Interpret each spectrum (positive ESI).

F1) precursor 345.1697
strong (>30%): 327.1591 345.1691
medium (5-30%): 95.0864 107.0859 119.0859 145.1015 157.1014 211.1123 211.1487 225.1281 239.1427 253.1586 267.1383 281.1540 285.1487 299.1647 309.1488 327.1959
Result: Ion formula C20H25O5+; adduct and structure open. Retention time: 495 s.
Assigned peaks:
345.1691 C20H25O5+ precursor
309.1488 C20H21O3+
299.1647 C19H23O3+
285.1487 C18H21O3+
281.1540 C19H21O2+
267.1383 C18H19O2+
225.1281 C16H17O+
211.1487 C16H19+
211.1123 C15H15O+
119.0859 C9H11+
107.0859 C8H11+
95.0864 C7H11+

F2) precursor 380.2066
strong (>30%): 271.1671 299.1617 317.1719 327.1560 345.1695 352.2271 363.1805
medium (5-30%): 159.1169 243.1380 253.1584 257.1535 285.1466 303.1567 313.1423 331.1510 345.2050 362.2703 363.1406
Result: Ion formula C20H30NO6+; adduct and structure open. This ion alone may not settle the call. Retention time: 482 s.

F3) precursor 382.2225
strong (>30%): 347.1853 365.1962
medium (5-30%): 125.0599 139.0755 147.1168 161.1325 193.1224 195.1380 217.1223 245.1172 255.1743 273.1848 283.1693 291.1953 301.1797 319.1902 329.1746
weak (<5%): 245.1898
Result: Likely formula C20H28O6 ([M+NH4]+, ion C20H32NO6+). Retention time: 482 s.

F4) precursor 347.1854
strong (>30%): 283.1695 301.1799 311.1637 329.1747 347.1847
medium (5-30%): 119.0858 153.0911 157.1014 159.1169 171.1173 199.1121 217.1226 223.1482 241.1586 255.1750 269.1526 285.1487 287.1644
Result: Ion formula C20H27O5+; adduct and structure open. Retention time: 495 s.
Assigned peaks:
347.1847 C20H27O5+ precursor
301.1799 C19H25O3+
287.1644 C18H23O3+
285.1487 C18H21O3+
283.1695 C19H23O2+
255.1750 C18H23O+
241.1586 C17H21O+
223.1482 C17H19+
217.1226 C14H17O2+
199.1121 C14H15O+
171.1173 C13H15+
159.1169 C12H15+
153.0911 C9H13O2+
119.0858 C9H11+

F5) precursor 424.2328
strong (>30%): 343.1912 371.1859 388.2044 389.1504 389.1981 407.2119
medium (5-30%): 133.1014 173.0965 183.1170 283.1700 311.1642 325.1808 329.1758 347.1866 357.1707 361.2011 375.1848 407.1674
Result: Likely formula C22H30O7 ([M+NH4]+, ion C22H34NO7+). Retention time: 493 s.
Assigned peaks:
389.1981 C22H29O6+
371.1859 C22H27O5+
361.2011 C21H29O5+
357.1707 C21H25O5+
347.1866 C20H27O5+
343.1912 C21H27O4+
329.1758 C20H25O4+
325.1808 C21H25O3+
283.1700 C19H23O2+
183.1170 C14H15+
133.1014 C10H13+

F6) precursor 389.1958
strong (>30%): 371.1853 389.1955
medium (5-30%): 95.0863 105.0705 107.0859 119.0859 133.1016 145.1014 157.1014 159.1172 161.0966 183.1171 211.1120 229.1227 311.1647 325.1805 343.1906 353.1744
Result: Likely formula C22H28O6 ([M+H]+, ion C22H29O6+). Retention time: 497 s.
Assigned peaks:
389.1955 C22H29O6+ precursor
343.1906 C21H27O4+
325.1805 C21H25O3+
311.1647 C20H23O3+
229.1227 C15H17O2+
211.1120 C15H15O+
183.1171 C14H15+
161.0966 C11H13O+
159.1172 C12H15+
133.1016 C10H13+
119.0859 C9H11+
107.0859 C8H11+
105.0705 C8H9+
95.0863 C7H11+
Candidates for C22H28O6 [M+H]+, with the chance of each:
Quassin, COC1=CC(C)C2CC3OC(=O)CC4C(C)=C(OC)C(=O)C(C2(C)C1=O)C34C: 22%
COC1=CC(C)C2CC3OC(=O)C=C4C(C)C5OCOC5C(C43C)C2(C)C1=O: 5%
not listed: 73%

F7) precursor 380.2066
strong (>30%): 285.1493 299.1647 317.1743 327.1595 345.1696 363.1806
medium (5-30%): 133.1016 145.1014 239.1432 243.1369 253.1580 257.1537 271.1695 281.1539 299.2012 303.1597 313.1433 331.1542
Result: Likely formula C20H26O6 ([M+NH4]+, ion C20H30NO6+). Retention time: 489 s.
Assigned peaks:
363.1806 C20H27O6+
331.1542 C19H23O5+
327.1595 C20H23O4+
303.1597 C18H23O4+
299.1647 C19H23O3+
285.1493 C18H21O3+
281.1539 C19H21O2+
271.1695 C18H23O2+
257.1537 C17H21O2+
239.1432 C17H19O+
133.1016 C10H13+

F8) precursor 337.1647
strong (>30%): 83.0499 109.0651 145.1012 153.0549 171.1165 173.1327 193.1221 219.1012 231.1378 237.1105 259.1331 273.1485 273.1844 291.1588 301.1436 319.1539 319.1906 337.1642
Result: Likely formula C18H24O6 ([M+H]+, ion C18H25O6+). Retention time: 486 s.
Assigned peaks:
337.1642 C18H25O6+ precursor
301.1436 C18H21O4+
259.1331 C16H19O3+
193.1221 C12H17O2+
173.1327 C13H17+
171.1165 C13H15+
153.0549 C8H9O3+
109.0651 C7H9O+
83.0499 C5H7O+

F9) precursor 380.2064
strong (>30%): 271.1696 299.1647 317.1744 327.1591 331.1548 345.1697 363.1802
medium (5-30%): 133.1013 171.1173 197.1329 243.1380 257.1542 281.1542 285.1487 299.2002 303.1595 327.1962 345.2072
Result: Likely formula C20H26O6 ([M+NH4]+, ion C20H30NO6+). Retention time: 496 s.
Assigned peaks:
345.1697 C20H25O5+
331.1548 C19H23O5+
303.1595 C18H23O4+
299.1647 C19H23O3+
285.1487 C18H21O3+
281.1542 C19H21O2+
271.1696 C18H23O2+
257.1542 C17H21O2+
243.1380 C16H19O2+
197.1329 C15H17+
171.1173 C13H15+
133.1013 C10H13+

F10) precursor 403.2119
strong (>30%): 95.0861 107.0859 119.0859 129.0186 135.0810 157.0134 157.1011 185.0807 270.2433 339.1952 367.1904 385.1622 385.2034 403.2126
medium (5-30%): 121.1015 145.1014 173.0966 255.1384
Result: Likely formula C23H30O6 ([M+H]+, ion C23H31O6+). Retention time: 487 s.
Assigned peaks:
403.2126 C23H31O6+ precursor
385.2034 C23H29O5+
367.1904 C23H27O4+
255.1384 C17H19O2+
185.0807 C9H13O4+
157.0134 C6H5O5+
135.0810 C9H11O+
129.0186 C5H5O4+
121.1015 C9H13+
119.0859 C9H11+
107.0859 C8H11+
95.0861 C7H11+

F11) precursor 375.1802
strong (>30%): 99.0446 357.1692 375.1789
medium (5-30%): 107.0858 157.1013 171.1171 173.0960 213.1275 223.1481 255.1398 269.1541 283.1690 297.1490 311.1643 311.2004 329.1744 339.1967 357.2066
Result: Losses from the precursor: CH2O2 + H2O to 311.1643, C6H10O5 to 213.1275. Low-mass fragments fit 171.1171 C13H15+, 107.0858 C8H11+, 99.0446 C5H7O2+. Retention time: 485 s.

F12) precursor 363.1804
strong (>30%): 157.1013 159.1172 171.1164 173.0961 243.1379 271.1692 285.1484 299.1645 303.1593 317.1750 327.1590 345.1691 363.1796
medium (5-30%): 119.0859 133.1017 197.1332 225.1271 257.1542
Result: Likely formula C20H26O6 ([M+H]+, ion C20H27O6+). Retention time: 496 s.
Assigned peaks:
363.1796 C20H27O6+ precursor
317.1750 C19H25O4+
303.1593 C18H23O4+
299.1645 C19H23O3+
257.1542 C17H21O2+
243.1379 C16H19O2+
197.1332 C15H17+
159.1172 C12H15+
133.1017 C10H13+
119.0859 C9H11+

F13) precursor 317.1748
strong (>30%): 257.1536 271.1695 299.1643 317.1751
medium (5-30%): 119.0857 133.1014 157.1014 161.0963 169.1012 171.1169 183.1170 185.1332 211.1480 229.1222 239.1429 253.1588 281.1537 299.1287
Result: Likely formula C19H24O4 ([M+H]+, ion C19H25O4+). Retention time: 493 s.
Assigned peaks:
317.1751 C19H25O4+ precursor
299.1643 C19H23O3+
281.1537 C19H21O2+
271.1695 C18H23O2+
257.1536 C17H21O2+
253.1588 C18H21O+
229.1222 C15H17O2+
211.1480 C16H19+
185.1332 C14H17+
183.1170 C14H15+
171.1169 C13H15+
169.1012 C13H13+
161.0963 C11H13O+
133.1014 C10H13+
119.0857 C9H11+

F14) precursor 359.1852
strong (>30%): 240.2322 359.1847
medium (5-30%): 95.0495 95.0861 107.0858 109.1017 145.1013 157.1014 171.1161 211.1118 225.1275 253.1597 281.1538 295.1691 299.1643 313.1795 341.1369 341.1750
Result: Ion formula C21H27O5+; adduct and structure open. Retention time: 495 s.

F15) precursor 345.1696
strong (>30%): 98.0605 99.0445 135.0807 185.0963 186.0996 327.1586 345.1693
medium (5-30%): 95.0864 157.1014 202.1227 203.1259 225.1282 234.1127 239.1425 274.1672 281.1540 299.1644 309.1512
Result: Ion formula C20H25O5+; adduct and structure open. Retention time: 489 s.
Assigned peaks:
345.1693 C20H25O5+ precursor
299.1644 C19H23O3+
281.1540 C19H21O2+
225.1282 C16H17O+
185.0963 C13H13O+
135.0807 C9H11O+
99.0445 C5H7O2+
95.0864 C7H11+

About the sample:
Source given for the study: environmental samples
Instrument: Q Exactive
Preparation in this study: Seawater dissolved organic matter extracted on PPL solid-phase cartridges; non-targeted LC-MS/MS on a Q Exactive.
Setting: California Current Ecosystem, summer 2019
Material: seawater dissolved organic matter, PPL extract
Extract: PPL solid-phase extraction
Dataset: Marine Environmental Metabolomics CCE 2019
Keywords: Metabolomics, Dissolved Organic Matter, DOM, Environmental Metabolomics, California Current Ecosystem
